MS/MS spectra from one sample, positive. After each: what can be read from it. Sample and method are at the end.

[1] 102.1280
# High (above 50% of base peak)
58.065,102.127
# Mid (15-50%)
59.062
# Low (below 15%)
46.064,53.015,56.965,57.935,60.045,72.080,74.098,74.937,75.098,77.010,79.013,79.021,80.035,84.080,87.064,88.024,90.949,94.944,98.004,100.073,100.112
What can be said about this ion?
The ion is C6H16N+. This scan alone may not settle the call. tR 9.9 min.

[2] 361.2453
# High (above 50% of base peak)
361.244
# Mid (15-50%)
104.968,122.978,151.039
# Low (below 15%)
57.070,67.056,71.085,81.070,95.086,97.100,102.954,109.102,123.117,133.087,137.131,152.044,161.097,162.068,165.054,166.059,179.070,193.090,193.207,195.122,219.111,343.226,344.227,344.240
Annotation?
Fragments with one fitting formula: 123.117 C9H15+, 97.100 C7H13+, 95.086 C7H11+, 81.070 C6H9+, 71.085 C5H11+, 57.070 C4H9+. tR 10.0 min.

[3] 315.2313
# High (above 50% of base peak)
123.044 [C7H7O2+ (loss of C14H24)]
# Mid (15-50%)
95.085 [C7H11+],191.179 [C14H23+ (loss of C7H8O2)]
# Low (below 15%)
67.054 [C5H7+],81.072,93.069 [C7H9+],97.102 [C7H13+],107.086 [C8H11+],109.102 [C8H13+],110.103,121.102 [C9H13+ (loss of C12H18O2)],122.062,123.117 [C9H15+ (loss of C12H16O2)],124.047,137.063,137.132 [C10H17+ (loss of C11H14O2)],149.062,151.076 [C9H11O2+ (loss of C12H20)],161.061,163.074,163.083,175.081,177.094,179.186,191.104,192.187,211.021,315.234 [C21H31O2+ (precursor)]
Which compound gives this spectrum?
Likely formula C21H30O2 ([M+H]+, ion C21H31O2+). tR 10.1 min.
Ranked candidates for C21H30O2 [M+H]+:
  CC1=CCC2C(C)(C)CCCC2(C)C1Cc1cc(O)ccc1O: 10%
  CC1CCC2C(C)(C)CCCC23Oc2ccc(O)cc2CC13C: 5%
  CC1(C)CCCC2(C)C1CCC1(C)Oc3ccc(O)cc3CC12: 5%
  CC1(C)CCCC2(C)C1CCC1(C)Oc3cccc(O)c3CC12: 4%
  CC1CCC2=C(CCCC2(C)C)C1(C)Cc1cc(O)ccc1O: 3%
  not listed: 73%

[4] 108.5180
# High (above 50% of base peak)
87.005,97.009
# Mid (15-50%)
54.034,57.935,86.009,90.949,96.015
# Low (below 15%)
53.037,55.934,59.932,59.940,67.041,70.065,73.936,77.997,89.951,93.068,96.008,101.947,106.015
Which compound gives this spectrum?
Not annotated. tR 10.2 min.

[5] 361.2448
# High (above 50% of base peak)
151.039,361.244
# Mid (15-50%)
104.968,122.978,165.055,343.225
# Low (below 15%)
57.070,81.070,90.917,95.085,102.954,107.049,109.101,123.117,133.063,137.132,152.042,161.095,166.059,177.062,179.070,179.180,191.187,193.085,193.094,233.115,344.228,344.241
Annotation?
Fragments with one fitting formula: 137.132 C10H17+, 123.117 C9H15+, 109.101 C8H13+, 95.085 C7H11+, 81.070 C6H9+, 57.070 C4H9+. tR 10.0 min.

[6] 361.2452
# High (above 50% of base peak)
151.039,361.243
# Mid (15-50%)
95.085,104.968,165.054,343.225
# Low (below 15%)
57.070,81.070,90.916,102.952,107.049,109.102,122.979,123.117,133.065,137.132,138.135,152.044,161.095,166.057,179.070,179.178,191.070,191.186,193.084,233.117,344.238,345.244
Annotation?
Fragments with one fitting formula: 137.132 C10H17+, 123.117 C9H15+, 109.102 C8H13+, 95.085 C7H11+, 81.070 C6H9+, 57.070 C4H9+. tR 9.9 min.

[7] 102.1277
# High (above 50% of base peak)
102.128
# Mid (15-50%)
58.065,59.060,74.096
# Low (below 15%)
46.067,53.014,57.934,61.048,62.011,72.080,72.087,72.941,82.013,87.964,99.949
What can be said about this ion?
The ion is C6H16N+. This scan alone may not settle the call. tR 10.0 min.

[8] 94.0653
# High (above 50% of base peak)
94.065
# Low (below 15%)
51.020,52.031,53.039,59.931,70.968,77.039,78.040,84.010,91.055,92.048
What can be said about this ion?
The ion is C6H8N+. tR 10.0 min.

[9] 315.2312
# High (above 50% of base peak)
123.044 [C7H7O2+ (loss of C14H24)]
# Low (below 15%)
81.070 [C6H9+],93.073,95.049,95.085 [C7H11+],107.085,109.101 [C8H13+],121.100,122.060,123.117 [C9H15+ (loss of C12H16O2)],124.046,135.119,137.060 [C8H9O2+ (loss of C13H22)],137.133 [C10H17+ (loss of C11H14O2)],149.060 [C9H9O2+ (loss of C12H22)],149.132 [C11H17+ (loss of C10H14O2)],151.074 [C9H11O2+ (loss of C12H20)],151.149,161.062,163.074,165.090,165.161,177.092,179.181,191.108,191.182,285.064,313.216
Which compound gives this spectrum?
Likely formula C21H30O2 ([M+H]+, ion C21H31O2+). tR 10.1 min.
Ranked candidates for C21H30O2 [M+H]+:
  CC1=CCC2C(C)(C)CCCC2(C)C1Cc1cc(O)ccc1O: 10%
  CC1CCC2C(C)(C)CCCC23Oc2ccc(O)cc2CC13C: 5%
  CC1(C)CCCC2(C)C1CCC1(C)Oc3ccc(O)cc3CC12: 5%
  CC1(C)CCCC2(C)C1CCC1(C)Oc3cccc(O)c3CC12: 4%
  CC1CCC2=C(CCCC2(C)C)C1(C)Cc1cc(O)ccc1O: 3%
  not listed: 73%

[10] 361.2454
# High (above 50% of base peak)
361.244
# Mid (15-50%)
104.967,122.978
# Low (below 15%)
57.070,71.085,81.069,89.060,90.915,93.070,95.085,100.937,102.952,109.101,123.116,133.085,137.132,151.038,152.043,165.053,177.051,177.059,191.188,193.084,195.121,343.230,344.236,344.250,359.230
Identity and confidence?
Fragments with one fitting formula: 137.132 C10H17+, 109.101 C8H13+, 95.085 C7H11+, 93.070 C7H9+, 89.060 C4H9O2+, 81.069 C6H9+, 71.085 C5H11+, 57.070 C4H9+. Often a marker: 89.060 (polyethylene glycol unit); isomers are possible. tR 10.0 min.

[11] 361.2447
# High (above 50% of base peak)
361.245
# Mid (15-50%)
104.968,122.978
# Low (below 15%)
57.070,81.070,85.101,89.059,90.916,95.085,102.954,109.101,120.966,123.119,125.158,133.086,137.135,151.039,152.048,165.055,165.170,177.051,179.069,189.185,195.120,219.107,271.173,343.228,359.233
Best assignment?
Fragments with one fitting formula: 109.101 C8H13+, 95.085 C7H11+, 85.101 C6H13+, 81.070 C6H9+, 57.070 C4H9+. tR 10.0 min.

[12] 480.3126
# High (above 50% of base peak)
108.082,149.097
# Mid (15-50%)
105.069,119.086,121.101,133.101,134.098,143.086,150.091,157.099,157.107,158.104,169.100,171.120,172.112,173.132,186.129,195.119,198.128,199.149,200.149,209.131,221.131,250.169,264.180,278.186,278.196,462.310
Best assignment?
Fragments with one fitting formula: 173.132 C13H17+, 172.112 C12H14N+, 149.097 C10H13O+, 143.086 C11H11+, 133.101 C10H13+, 121.101 C9H13+, 119.086 C9H11+, 108.082 C7H10N+, 105.069 C8H9+. tR 10.2 min.

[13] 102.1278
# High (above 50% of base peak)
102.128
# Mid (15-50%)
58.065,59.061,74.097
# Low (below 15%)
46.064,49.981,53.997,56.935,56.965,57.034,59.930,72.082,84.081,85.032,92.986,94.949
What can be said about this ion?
The ion is C6H16N+. This scan alone may not settle the call. tR 10.1 min.

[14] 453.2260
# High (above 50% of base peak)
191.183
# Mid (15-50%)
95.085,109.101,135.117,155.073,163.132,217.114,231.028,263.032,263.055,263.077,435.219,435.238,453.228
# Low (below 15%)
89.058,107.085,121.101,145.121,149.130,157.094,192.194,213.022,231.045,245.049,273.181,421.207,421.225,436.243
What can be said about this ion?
Fragments with one fitting formula: 163.132 C8H19O3+, 135.117 C10H15+, 121.101 C9H13+, 109.101 C8H13+, 107.085 C8H11+, 95.085 C7H11+. tR 10.0 min.

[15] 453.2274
# High (above 50% of base peak)
191.179 [C14H23+],263.055 [C13H11O6+ (loss of C14H22)],453.230 [C27H33O6+ (precursor)]
# Mid (15-50%)
95.085 [C7H11+],109.100,135.117 [C10H15+],192.184,231.029 [C12H7O5+]
# Low (below 15%)
81.070 [C6H9+],89.060,107.086 [C8H11+],119.087,121.101 [C9H13+],133.085,149.131,163.140,163.152,231.046,239.149 [C10H23O6+],245.049,253.099,262.055,264.058,283.176,421.214,435.206,435.223,436.221
What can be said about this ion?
Tentative composition C27H33O6+. tR 10.0 min.

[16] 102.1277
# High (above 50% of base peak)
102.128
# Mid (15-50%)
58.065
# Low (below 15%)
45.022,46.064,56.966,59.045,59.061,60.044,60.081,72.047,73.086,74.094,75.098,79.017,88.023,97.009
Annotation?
The ion is C6H16N+. This scan alone may not settle the call. tR 10.1 min.

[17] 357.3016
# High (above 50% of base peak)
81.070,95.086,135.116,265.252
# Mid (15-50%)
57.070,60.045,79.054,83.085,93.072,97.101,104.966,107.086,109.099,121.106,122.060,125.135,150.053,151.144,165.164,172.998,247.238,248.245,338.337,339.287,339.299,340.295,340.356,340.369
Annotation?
The ion is C21H41O4+. This scan alone may not settle the call. tR 9.9 min.

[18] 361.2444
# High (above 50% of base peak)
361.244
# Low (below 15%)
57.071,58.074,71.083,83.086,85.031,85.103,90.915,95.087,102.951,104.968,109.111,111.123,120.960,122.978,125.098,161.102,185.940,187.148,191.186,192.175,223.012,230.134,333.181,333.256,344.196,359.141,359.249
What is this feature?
Fragments with one fitting formula: 83.086 C6H11+, 57.071 C4H9+. tR 10.2 min.

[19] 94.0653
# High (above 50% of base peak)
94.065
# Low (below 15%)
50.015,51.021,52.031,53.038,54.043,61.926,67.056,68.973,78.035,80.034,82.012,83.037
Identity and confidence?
The ion is C6H8N+. This scan alone may not settle the call. tR 10.1 min.

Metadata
Sample origin: Dictyotales
Acquired on: UHPLC-ESI-MS qTof
Preparation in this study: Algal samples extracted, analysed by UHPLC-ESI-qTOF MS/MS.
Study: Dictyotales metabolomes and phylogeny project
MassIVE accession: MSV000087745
